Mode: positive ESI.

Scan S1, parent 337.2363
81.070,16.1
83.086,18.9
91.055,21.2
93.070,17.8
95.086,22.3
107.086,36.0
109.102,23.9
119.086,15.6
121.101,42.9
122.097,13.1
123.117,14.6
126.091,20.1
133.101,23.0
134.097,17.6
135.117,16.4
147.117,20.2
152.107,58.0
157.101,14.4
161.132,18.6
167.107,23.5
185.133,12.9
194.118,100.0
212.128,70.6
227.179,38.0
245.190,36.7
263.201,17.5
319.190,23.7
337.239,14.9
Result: Ion C20H33O4+, likely [M+H]+ of C20H32O4; structure open. A better scan would help confirm this. Estimated probability 0.72. tR 222 s.
Peak formulas, by exact mass: 81.070: C6H9+ | 83.086: C6H11+ | 91.055: C7H7+ | 93.070: C7H9+ | 95.086: C7H11+ | 107.086: C8H11+ | 109.102: C8H13+ | 119.086: C9H11+ | 121.101: C9H13+ | 123.117: C9H15+ | 133.101: C10H13+ | 135.117: C10H15+ | 147.117: C11H15+ | 157.101: C12H13+ | 161.132: C12H17+ | 167.107: C10H15O2+ | 185.133: C14H17+ | 227.179: C17H23+ | 245.190: C17H25O+ | 263.201: C17H27O2+ | 337.239: precursor

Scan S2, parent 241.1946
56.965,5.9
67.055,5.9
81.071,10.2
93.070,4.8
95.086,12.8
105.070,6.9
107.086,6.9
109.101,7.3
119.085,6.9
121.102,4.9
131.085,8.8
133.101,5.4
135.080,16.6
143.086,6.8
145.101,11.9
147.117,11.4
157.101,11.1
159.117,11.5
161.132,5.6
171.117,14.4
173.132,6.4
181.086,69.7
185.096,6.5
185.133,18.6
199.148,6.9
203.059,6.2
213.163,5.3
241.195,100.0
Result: Ion formula probably C18H25+. Estimated probability 0.76. tR 223 s.
Peak formulas, by exact mass: 67.055: C5H7+ | 81.071: C6H9+ | 93.070: C7H9+ | 95.086: C7H11+ | 105.070: C8H9+ | 107.086: C8H11+ | 109.101: C8H13+ | 119.085: C9H11+ | 121.102: C9H13+ | 131.085: C10H11+ | 133.101: C10H13+ | 143.086: C11H11+ | 145.101: C11H13+ | 147.117: C11H15+ | 157.101: C12H13+ | 159.117: C12H15+ | 161.132: C12H17+ | 171.117: C13H15+ | 173.132: C13H17+ | 185.133: C14H17+ | 199.148: C15H19+ | 241.195: precursor
Ranked candidates: 19 norandrosterone, CC12CCC3C4CCC(O)CC4CCC3C1CCC2=O as [M+H-2H2O]+: 0.28 | CC1=C2CCC3C4=C(CCC3C2CC1)CC(O)CC4 as [M+H-H2O]+: 0.08 | C=C1C=C2CCCC3CC=CC4(C1C4(C)C)C23C as [M+H]+: 0.03 | CC12CCC3C4=C(CCCC4)CCC3C1CCC2=O as [M+H-H2O]+: 0.03 | other: 0.58

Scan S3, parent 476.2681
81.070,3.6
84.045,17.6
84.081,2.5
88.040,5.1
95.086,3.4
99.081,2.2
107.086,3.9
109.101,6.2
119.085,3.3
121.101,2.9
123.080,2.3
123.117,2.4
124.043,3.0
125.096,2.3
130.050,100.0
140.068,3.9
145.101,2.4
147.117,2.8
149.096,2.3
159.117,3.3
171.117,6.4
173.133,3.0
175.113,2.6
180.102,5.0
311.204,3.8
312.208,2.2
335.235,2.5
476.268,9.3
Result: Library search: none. Candidate ion formulas, none certain: C23H42NO7S+ (86% of fragment height). Fragments with one fitting formula: 171.117 C13H15+, 130.050 C5H8NO3+, 109.101 C8H13+, 88.040 C3H6NO2+, 84.045 C4H6NO+. tR 223 s.

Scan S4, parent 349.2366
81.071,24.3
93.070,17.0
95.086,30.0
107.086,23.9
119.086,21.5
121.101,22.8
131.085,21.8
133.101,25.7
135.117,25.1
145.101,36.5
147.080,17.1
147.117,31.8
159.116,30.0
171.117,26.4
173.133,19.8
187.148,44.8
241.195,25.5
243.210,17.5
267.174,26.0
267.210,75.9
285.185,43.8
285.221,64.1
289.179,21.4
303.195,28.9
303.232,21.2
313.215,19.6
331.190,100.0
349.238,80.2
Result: The ion is C21H33O4+. Estimated probability 1.00. tR 223 s.
Peak formulas, by exact mass: 81.071: C6H9+ | 93.070: C7H9+ | 95.086: C7H11+ | 107.086: C8H11+ | 119.086: C9H11+ | 121.101: C9H13+ | 131.085: C10H11+ | 133.101: C10H13+ | 135.117: C10H15+ | 145.101: C11H13+ | 147.080: C10H11O+ | 147.117: C11H15+ | 159.116: C12H15+ | 171.117: C13H15+ | 173.133: C13H17+ | 187.148: C14H19+ | 241.195: C18H25+ | 243.210: C18H27+ | 267.174: C19H23O+ | 267.210: C20H27+ | 285.185: C19H25O2+ | 285.221: C20H29O+ | 289.179: C18H25O3+ | 303.195: C19H27O3+ | 303.232: C20H31O2+ | 349.238: precursor

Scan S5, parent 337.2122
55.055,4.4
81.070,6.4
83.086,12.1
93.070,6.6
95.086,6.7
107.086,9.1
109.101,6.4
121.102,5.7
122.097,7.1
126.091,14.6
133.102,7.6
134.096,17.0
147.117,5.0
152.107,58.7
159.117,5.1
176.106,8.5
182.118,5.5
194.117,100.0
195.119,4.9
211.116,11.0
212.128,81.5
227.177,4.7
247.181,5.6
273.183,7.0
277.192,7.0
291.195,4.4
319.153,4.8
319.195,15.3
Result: Ion formula probably C21H30NaO2+. Another ion of the same compound would help confirm this. Some main peaks are unassigned, so the spectrum may be mixed. tR 224 s.

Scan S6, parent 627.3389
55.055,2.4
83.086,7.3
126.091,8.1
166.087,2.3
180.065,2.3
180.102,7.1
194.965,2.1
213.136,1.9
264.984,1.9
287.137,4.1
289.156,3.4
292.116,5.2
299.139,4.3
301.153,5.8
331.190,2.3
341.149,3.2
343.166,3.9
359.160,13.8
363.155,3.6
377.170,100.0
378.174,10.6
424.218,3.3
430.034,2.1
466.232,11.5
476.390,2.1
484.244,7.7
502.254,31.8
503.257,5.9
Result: Ion formula probably C33H47N4O8+. Estimated probability 0.63. tR 224 s.
Peak formulas, by exact mass: 83.086: C6H11+ | 126.091: C7H12NO+ | 180.102: C10H14NO2+ | 299.139: C17H19N2O3+ | 359.160: C19H23N2O5+ | 377.170: C19H25N2O6+ | 466.232: C23H34N2O8+• | 484.244: C26H34N3O6+ | 502.254: C26H36N3O7+

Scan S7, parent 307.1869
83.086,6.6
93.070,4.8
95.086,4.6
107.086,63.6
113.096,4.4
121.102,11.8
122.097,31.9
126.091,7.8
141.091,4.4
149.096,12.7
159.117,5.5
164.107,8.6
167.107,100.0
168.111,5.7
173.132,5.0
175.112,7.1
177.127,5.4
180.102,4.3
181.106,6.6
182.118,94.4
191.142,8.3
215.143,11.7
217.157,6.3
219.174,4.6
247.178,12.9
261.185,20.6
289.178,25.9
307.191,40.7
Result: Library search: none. Candidate ion formulas, none certain: C13H27N2O6+ (72% of fragment height). Fragments with one fitting formula: 126.091 C7H12NO+, 121.102 C9H13+, 107.086 C8H11+, 83.086 C6H11+. tR 225 s.

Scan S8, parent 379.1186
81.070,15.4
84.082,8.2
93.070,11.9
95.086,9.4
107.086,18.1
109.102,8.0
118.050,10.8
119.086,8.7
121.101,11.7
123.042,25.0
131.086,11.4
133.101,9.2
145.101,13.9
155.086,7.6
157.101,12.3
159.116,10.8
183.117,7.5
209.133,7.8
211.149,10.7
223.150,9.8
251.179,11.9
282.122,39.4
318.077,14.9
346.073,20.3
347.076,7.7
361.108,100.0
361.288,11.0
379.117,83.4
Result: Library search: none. Candidate ion formulas, none certain: C17H24NaO6S+ (65% of fragment height). The first would be C17H24O6S as [M+Na]+. Assuming C17H24NaO6S+: fragment formulas: 361.108 C17H22NaO5S+, 183.117 C14H15+, 159.116 C12H15+, 157.101 C12H13+, 145.101 C11H13+, 133.101 C10H13+, 131.086 C10H11+, 123.042 C5H8NaO2+, 121.101 C9H13+, 119.086 C9H11+, 109.102 C8H13+, 107.086 C8H11+, 95.086 C7H11+, 93.070 C7H9+, 81.070 C6H9+. tR 226 s.

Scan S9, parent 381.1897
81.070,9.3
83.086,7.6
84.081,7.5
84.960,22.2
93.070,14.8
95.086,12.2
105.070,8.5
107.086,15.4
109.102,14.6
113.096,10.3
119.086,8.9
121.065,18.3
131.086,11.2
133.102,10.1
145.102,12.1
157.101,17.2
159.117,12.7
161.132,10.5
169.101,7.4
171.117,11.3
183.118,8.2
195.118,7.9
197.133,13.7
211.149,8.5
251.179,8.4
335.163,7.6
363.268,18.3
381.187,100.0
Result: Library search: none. No formula scored well. Fragments with one fitting formula: 171.117 C13H15+, 161.132 C12H17+, 159.117 C12H15+, 157.101 C12H13+, 145.102 C11H13+, 133.102 C10H13+, 131.086 C10H11+, 121.065 C8H9O+, 119.086 C9H11+, 113.096 C7H13O+, 109.102 C8H13+, 107.086 C8H11+, 105.070 C8H9+, 95.086 C7H11+, 93.070 C7H9+, 84.081 C5H10N+, 83.086 C6H11+, 81.070 C6H9+. tR 227 s.

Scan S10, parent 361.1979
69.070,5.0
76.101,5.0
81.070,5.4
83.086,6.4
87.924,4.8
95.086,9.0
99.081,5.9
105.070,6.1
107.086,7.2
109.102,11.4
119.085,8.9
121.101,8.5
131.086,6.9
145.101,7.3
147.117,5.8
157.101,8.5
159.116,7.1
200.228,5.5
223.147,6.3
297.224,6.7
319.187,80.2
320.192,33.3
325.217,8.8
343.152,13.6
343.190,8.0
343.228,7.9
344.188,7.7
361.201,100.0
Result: Ion C19H30NaO5+, likely [M+Na]+ of C19H30O5; structure open. tR 227 s.

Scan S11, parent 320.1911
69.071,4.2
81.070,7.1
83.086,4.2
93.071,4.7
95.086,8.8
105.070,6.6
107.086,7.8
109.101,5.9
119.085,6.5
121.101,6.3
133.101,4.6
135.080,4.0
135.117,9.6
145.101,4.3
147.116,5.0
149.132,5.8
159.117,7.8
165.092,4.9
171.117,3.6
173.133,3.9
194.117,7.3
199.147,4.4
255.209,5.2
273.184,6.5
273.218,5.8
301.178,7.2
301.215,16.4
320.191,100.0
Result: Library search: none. No formula scored well. Fragments with one fitting formula: 173.133 C13H17+, 119.085 C9H11+, 109.101 C8H13+, 107.086 C8H11+, 105.070 C8H9+, 95.086 C7H11+, 83.086 C6H11+, 81.070 C6H9+. tR 228 s.

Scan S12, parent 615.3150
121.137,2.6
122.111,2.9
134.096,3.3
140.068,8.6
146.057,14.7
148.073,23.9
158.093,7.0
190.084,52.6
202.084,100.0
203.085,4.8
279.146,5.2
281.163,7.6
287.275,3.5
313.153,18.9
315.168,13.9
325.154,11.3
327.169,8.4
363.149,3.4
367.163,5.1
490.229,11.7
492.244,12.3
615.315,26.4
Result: Tentatively Urobilinogen, CCC1=C(C)C(Cc2[nH]c(Cc3[nH]c(CC4NC(=O)C(C)=C4CC)c(C)c3CCC(=O)O)c(CCC(=O)O)c2C)NC1=O (C33H44N4O6, [M+Na]+). Likely class: Tetrapyrroles and derivatives. Estimated probability 0.67. tR 229 s.
Peak formulas, by exact mass: 140.068: C5H11NNaO2+ | 146.057: C7H9NNaO+ | 148.073: C7H11NNaO+ | 190.084: C9H13NNaO2+ | 202.084: C10H13NNaO2+ | 279.146: C13H19N4O3+ | 281.163: C16H22N2NaO+ | 313.153: C16H22N2NaO3+ | 327.169: C17H24N2NaO3+ | 367.163: C19H24N2NaO4+ | 615.315: precursor
Ranked candidates for C33H44N4O6 [M+Na]+: Urobilinogen, CCC1=C(C)C(Cc2[nH]c(Cc3[nH]c(CC4NC(=O)C(C)=C4CC)c(C)c3CCC(=O)O)c(CCC(=O)O)c2C)NC1=O: 0.67 | CCC1=C(C)C(Cc2[nH]c(Cc3[nH]c(CC4NC(=O)C(CC)=C4C)c(C)c3CCC(=O)O)c(CCC(=O)O)c2C)NC1=O: 0.08 | other: 0.25

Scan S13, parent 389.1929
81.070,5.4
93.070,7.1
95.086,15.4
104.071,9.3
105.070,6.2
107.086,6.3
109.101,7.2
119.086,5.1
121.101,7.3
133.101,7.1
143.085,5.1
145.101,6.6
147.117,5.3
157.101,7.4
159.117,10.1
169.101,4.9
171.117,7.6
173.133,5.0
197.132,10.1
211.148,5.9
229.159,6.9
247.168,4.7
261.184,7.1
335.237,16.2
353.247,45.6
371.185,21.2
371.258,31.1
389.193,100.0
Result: Ion C20H30NaO6+, likely [M+Na]+ of C20H30O6; structure open. Estimated probability 0.86. tR 230 s.
Peak formulas, by exact mass: 81.070: C6H9+ | 93.070: C7H9+ | 95.086: C7H11+ | 105.070: C8H9+ | 107.086: C8H11+ | 109.101: C8H13+ | 119.086: C9H11+ | 121.101: C9H13+ | 133.101: C10H13+ | 143.085: C11H11+ | 145.101: C11H13+ | 147.117: C11H15+ | 157.101: C12H13+ | 159.117: C12H15+ | 169.101: C13H13+ | 171.117: C13H15+ | 173.133: C13H17+ | 197.132: C15H17+ | 211.148: C16H19+ | 229.159: C16H21O+ | 389.193: precursor

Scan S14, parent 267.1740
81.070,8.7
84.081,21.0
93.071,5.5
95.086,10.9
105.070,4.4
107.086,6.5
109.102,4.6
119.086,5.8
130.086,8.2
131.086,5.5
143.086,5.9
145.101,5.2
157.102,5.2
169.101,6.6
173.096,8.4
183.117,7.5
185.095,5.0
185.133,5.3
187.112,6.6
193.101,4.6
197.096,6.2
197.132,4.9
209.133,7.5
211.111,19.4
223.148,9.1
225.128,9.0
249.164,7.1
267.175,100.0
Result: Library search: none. No formula scored well. Precursor loses H2O to 249.164, C3H6 to 225.128, C4H8 to 211.111. Fragments with one fitting formula: 173.096 C12H13O+, 169.101 C13H13+, 157.102 C12H13+, 145.101 C11H13+, 143.086 C11H11+, 131.086 C10H11+, 119.086 C9H11+, 109.102 C8H13+, 105.070 C8H9+, 95.086 C7H11+. tR 231 s.

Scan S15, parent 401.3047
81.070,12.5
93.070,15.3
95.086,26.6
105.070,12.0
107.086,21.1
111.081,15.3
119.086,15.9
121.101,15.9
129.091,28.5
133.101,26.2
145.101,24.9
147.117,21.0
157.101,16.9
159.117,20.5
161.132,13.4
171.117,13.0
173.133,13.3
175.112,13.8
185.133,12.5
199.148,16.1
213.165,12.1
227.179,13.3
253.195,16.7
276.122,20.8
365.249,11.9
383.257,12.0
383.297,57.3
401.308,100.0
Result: The ion is C26H41O3+. Likely class: Steroids and steroid derivatives. Estimated probability 1.00. tR 231 s.
Peak formulas, by exact mass: 81.070: C6H9+ | 93.070: C7H9+ | 95.086: C7H11+ | 105.070: C8H9+ | 107.086: C8H11+ | 111.081: C7H11O+ | 119.086: C9H11+ | 121.101: C9H13+ | 129.091: C7H13O2+ | 133.101: C10H13+ | 145.101: C11H13+ | 147.117: C11H15+ | 157.101: C12H13+ | 159.117: C12H15+ | 161.132: C12H17+ | 171.117: C13H15+ | 173.133: C13H17+ | 175.112: C12H15O+ | 185.133: C14H17+ | 199.148: C15H19+ | 213.165: C16H21+ | 227.179: C17H23+ | 253.195: C19H25+ | 401.308: precursor

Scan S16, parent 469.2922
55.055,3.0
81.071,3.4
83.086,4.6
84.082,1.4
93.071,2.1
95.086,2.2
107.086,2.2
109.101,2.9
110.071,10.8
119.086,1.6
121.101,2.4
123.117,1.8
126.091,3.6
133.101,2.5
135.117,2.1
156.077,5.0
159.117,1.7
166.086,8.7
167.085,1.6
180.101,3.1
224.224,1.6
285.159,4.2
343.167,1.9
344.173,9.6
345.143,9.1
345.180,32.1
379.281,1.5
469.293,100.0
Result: The ion is C27H42NaO5+. Another ion of the same compound would help confirm this. tR 231 s.

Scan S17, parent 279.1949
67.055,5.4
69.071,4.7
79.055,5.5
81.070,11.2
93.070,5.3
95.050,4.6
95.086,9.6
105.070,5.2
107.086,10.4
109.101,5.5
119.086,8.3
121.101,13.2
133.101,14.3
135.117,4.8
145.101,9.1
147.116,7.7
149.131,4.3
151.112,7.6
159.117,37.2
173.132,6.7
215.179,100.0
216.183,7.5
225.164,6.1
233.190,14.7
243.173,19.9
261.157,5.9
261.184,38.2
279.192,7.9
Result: Ion C17H27O3+, likely [M+H]+ of C17H26O3; structure open. Estimated probability 0.75. tR 232 s.
Peak formulas, by exact mass: 67.055: C5H7+ | 69.071: C5H9+ | 79.055: C6H7+ | 81.070: C6H9+ | 93.070: C7H9+ | 95.050: C6H7O+ | 95.086: C7H11+ | 105.070: C8H9+ | 107.086: C8H11+ | 109.101: C8H13+ | 119.086: C9H11+ | 121.101: C9H13+ | 133.101: C10H13+ | 135.117: C10H15+ | 145.101: C11H13+ | 147.116: C11H15+ | 151.112: C10H15O+ | 159.117: C12H15+ | 173.132: C13H17+ | 215.179: C16H23+ | 225.164: C17H21+ | 233.190: C16H25O+ | 261.184: C17H25O2+

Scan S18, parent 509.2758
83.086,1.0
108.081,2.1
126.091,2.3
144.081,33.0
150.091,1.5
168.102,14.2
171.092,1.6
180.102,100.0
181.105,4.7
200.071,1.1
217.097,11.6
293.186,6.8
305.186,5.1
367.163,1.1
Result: Ion formula probably C28H37N4O5+. Another ion of the same compound would help confirm this. Estimated probability 0.58. tR 232 s.
Peak formulas, by exact mass: 144.081: C10H10N+ | 168.102: C9H14NO2+ | 180.102: C10H14NO2+ | 217.097: C12H13N2O2+ | 293.186: C16H25N2O3+ | 305.186: C17H25N2O3+

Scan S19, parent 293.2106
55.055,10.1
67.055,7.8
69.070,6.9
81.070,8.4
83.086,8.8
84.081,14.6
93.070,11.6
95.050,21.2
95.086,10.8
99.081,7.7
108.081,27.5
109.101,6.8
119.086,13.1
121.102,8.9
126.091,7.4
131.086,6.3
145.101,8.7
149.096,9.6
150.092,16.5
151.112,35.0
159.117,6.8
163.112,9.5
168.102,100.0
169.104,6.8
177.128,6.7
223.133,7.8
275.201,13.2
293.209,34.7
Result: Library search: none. No formula scored well. Precursor loses H2O to 275.201. Fragments with one fitting formula: 163.112 C11H15O+, 159.117 C12H15+, 151.112 C10H15O+, 149.096 C10H13O+, 145.101 C11H13+, 131.086 C10H11+, 121.102 C9H13+, 119.086 C9H11+, 109.101 C8H13+, 99.081 C6H11O+, 95.086 C7H11+, 95.050 C6H7O+, 93.070 C7H9+, 83.086 C6H11+. tR 234 s.

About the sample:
Species: Rattus norvegicus
Acquired on: Q Exactive
Sample metadata: strain: Sprague Dawley; time: time point 2; treatment: control diet; material: feces; method: C18 reverse phase, positive mode, Q Exactive; extract: methanol-water methanol-water (1:1); latitude and longitude as deposited: 42.06 N, 87.67 W
Data set: ONR Primary - Stool and Plasma
Accession: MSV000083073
